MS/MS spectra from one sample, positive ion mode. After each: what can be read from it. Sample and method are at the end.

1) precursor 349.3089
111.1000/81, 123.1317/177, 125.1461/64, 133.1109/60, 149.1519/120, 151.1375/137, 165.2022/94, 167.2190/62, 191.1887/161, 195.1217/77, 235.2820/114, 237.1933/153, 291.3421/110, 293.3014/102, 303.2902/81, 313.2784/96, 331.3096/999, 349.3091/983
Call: Ion formula C23H41O2+; adduct and structure open. A better scan would help confirm this. Much of the strong signal is not assigned to this ion. Retention 1054 s.

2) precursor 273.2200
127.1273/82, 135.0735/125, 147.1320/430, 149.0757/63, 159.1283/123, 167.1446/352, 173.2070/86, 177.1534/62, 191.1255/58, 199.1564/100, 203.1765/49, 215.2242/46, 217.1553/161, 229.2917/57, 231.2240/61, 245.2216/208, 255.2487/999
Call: Ion formula C19H29O+; adduct and structure open. A better scan would help confirm this. Much of the strong signal is not assigned to this ion. Retention 1058 s.

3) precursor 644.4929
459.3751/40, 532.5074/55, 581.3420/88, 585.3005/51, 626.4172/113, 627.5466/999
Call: Ion formula probably C32H70NO11+. A better scan would help confirm this. Much of the strong signal is not assigned to this ion. Retention 1090 s.

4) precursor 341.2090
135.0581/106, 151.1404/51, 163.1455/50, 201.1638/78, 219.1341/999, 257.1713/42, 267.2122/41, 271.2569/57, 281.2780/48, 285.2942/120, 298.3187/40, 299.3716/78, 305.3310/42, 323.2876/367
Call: Ion formula C22H29O3+; adduct and structure open. A better scan would help confirm this. Much of the strong signal is not assigned to this ion. Retention 1073 s.

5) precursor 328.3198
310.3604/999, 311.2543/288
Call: Ion formula C20H42NO2+; adduct and structure open. Much of the strong signal is not assigned to this ion. Retention 1077 s.

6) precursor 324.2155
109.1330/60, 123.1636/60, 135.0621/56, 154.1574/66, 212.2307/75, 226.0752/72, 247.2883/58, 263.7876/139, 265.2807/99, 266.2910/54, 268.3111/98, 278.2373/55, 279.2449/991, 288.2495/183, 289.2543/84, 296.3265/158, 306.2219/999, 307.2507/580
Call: Ion formula probably C18H30NO4+. Much of the strong signal is not assigned to this ion. Retention 1086 s.

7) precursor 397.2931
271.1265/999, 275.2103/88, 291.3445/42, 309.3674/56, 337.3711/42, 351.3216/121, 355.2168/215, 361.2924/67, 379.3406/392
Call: Ion formula C23H41O5+; adduct and structure open. A better scan would help confirm this. Much of the strong signal is not assigned to this ion. Retention 1056 s.

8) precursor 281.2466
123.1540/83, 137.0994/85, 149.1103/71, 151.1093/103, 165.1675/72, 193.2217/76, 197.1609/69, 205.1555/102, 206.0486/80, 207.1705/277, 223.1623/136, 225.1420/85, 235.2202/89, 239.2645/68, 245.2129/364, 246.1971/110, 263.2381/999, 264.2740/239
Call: Ion formula C18H33O2+; adduct and structure open. A better scan would help confirm this. Retention 1052 s.

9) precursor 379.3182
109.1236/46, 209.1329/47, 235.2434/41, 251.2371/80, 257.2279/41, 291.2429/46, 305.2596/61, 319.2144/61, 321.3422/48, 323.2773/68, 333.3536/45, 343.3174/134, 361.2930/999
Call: Ion formula C24H43O3+; adduct and structure open. A better scan would help confirm this. Much of the strong signal is not assigned to this ion. Retention 1080 s.

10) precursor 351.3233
95.0849/383 (C7H11+), 109.1007/999 (C8H13+), 111.1166/198 (C8H15+), 121.1007/266 (C9H13+), 123.1164/802 (C9H15+), 135.1162/216 (C10H15+), 137.0950/181 (C9H13O+), 137.1319/370 (C10H17+), 149.0594/189, 149.0954/297 (C10H13O+), 149.1317/245 (C11H17+), 151.1474/578 (C11H19+), 163.1482/204 (C12H19+ (loss of C11H24O2)), 165.1637/235 (C12H21+ (loss of C11H22O2)), 191.1787/255 (C14H23+ (loss of C9H20O2)), 229.1578/189, 315.2285/789, 333.2749/400
Call: C23H43O2+; most likely C23H42O2 as [M+H]+. No structure assigned. Confidence 0.80. Retention 1059 s.

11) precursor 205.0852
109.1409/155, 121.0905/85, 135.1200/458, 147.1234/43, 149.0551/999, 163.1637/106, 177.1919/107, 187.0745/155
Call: Ion formula C12H13O3+; adduct and structure open. A better scan would help confirm this. Much of the strong signal is not assigned to this ion. Retention 1108 s.

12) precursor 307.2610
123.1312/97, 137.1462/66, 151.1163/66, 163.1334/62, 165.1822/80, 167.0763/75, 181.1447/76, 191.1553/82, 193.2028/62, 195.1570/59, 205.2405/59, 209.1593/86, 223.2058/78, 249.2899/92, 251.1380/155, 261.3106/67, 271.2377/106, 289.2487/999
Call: Ion formula probably C20H35O2+. Retention 1061 s.

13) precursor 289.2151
106.0857/78, 135.0800/77 (C9H11O+ (loss of C10H18O)), 149.0592/95 (C9H9O2+ (loss of C10H20)), 149.1319/44 (C11H17+ (loss of C8H12O2)), 163.1476/36 (C12H19+ (loss of C7H10O2)), 177.0903/42 (C11H13O2+ (loss of C8H16)), 187.1113/66 (C13H15O+ (loss of C6H14O)), 191.1059/84 (C12H15O2+ (loss of C7H14)), 201.1266/45 (C14H17O+ (loss of C5H12O)), 205.1216/56 (C13H17O2+ (loss of C6H12)), 215.1424/38 (C15H19O+ (loss of C4H10O)), 215.1791/67 (C16H23+ (loss of C3H6O2)), 219.1373/62 (C14H19O2+ (loss of C5H10)), 233.1528/47 (C15H21O2+ (loss of C4H8)), 233.1894/58 (C16H25O+ (loss of C3H4O)), 271.2050/100 (C19H27O+ (loss of H2O)), 271.2411/154, 289.2152/999 (precursor)
Call: Ion formula C19H29O2+; adduct and structure open. Confidence 0.99. Retention 1061 s.

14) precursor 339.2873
95.0850/213 (C7H11+), 97.1005/126 (C7H13+), 99.0912/323, 109.1006/376 (C8H13+), 121.1006/196 (C9H13+), 123.1163/319 (C9H15+), 137.0959/232 (C9H13O+), 140.1430/301, 149.0954/125 (C10H13O+ (loss of C11H26O2)), 149.1320/160 (C11H17+ (loss of C10H22O3)), 151.1474/137 (C11H19+ (loss of C10H20O3)), 165.1631/173 (C12H21+ (loss of C9H18O3)), 283.1466/235, 283.1816/606, 293.2830/640 (C20H37O+ (loss of CH2O2)), 303.2659/151 (C21H35O+ (loss of 2 H2O)), 321.2777/999 (C21H37O2+ (loss of H2O)), 339.2860/491 (precursor)
Call: C21H39O3+; most likely C21H38O3 as [M+H]+. No structure assigned. Confidence 0.73. Retention 1070 s.

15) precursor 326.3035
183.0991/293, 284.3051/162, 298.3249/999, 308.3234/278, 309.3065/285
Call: Ion formula C20H40NO2+; adduct and structure open. A better scan would help confirm this. Much of the strong signal is not assigned to this ion. Retention 1075 s.

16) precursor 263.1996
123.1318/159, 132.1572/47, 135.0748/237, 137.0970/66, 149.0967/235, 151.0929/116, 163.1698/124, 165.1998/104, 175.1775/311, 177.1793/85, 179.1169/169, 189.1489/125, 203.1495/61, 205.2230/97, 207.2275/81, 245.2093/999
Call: Ion formula C17H27O2+; adduct and structure open. A better scan would help confirm this. Much of the strong signal is not assigned to this ion. Retention 1067 s.

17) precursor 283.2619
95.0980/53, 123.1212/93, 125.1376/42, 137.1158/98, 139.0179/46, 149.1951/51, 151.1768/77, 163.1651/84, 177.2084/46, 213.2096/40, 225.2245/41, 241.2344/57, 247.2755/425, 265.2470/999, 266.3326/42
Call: C18H35O2+; most likely C18H34O2 as [M+H]+. No structure assigned. Much of the strong signal is not assigned to this ion. Retention 1089 s.

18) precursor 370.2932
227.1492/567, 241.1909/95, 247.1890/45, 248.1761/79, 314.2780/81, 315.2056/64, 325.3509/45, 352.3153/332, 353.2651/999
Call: Ion formula C21H40NO4+; adduct and structure open. A better scan would help confirm this. Retention 1103 s.

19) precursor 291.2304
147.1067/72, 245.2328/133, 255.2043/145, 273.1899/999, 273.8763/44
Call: Ion formula C19H31O2+; adduct and structure open. A better scan would help confirm this. Much of the strong signal is not assigned to this ion. Retention 1092 s.

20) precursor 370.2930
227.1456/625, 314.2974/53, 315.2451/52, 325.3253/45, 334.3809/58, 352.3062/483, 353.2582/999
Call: Ion formula probably C21H40NO4+. A better scan would help confirm this. Retention 1037 s.

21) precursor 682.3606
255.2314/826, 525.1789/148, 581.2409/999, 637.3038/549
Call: Candidate ion formulas, none certain: C31H56NO15+ (score 0.84, explains 100%). Assuming C31H56NO15+: fragment formulas: 637.3038 C29H49O15+, 581.2409 C25H41O15+, 525.1789 C21H33O15+, 255.2314 C16H31O2+. Precursor loses C2H7N to 637.3038. Retention 1109 s.

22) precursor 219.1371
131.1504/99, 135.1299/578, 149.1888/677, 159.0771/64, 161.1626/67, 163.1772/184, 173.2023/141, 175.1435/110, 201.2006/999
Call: Ion formula C14H19O2+; adduct and structure open. A better scan would help confirm this. Much of the strong signal is not assigned to this ion. Retention 1036 s.

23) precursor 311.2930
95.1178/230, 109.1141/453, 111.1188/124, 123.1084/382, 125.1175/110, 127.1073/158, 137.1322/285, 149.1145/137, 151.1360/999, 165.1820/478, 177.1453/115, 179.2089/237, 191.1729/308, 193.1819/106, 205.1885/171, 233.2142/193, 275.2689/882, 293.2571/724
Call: Ion formula probably C20H39O2+. Much of the strong signal is not assigned to this ion. Retention 1044 s.

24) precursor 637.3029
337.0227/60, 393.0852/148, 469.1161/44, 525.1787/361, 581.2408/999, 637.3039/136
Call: Candidate ion formulas, none certain: C29H49O15+ (score 0.86, explains 92%). The first would be C29H48O15 as [M+H]+. Assuming C29H49O15+: peaks explained: 581.2408 C25H41O15+, 525.1787 C21H33O15+, 469.1161 C17H25O15+, 393.0852 C11H21O15+, 337.0227 C7H13O15+. Precursor loses C4H8 to 581.2408. Retention 1084 s.

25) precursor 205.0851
97.0881/114, 107.0491/133 (C7H7O+ (loss of C5H6O2)), 107.0852/164 (C8H11+ (loss of C4H2O3)), 109.1004/211, 121.1006/390 (C9H13+ (loss of C3O3)), 123.1162/125, 135.0799/999 (C9H11O+ (loss of C3H2O2)), 135.1165/459, 149.0595/391 (C9H9O2+ (loss of C3H4O)), 149.0959/248 (C10H13O+ (loss of C2O2)), 149.1320/574, 163.0739/132 (C10H11O2+ (loss of C2H2O)), 163.1111/176, 163.1469/190, 177.0901/600 (C11H13O2+ (loss of CO)), 177.1268/714, 187.1113/158, 205.0863/644 (precursor)
Call: Ion formula probably C12H13O3+. Confidence 0.71. Retention 1043 s.

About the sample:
Species: Homo sapiens
Instrument: LTQ Orbitrap Velos
Study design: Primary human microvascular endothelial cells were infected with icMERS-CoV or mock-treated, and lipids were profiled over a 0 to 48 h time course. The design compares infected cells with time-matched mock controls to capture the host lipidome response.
Treatment: mock infection
Material: primary human microvascular endothelial cells
Method: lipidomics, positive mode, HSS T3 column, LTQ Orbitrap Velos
Extract: MPLEx chloroform phase (lipids)
Time: 0 h
Dataset: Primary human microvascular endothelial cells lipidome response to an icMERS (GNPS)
Keywords: omics, lipidomics, MERS-CoV
MassIVE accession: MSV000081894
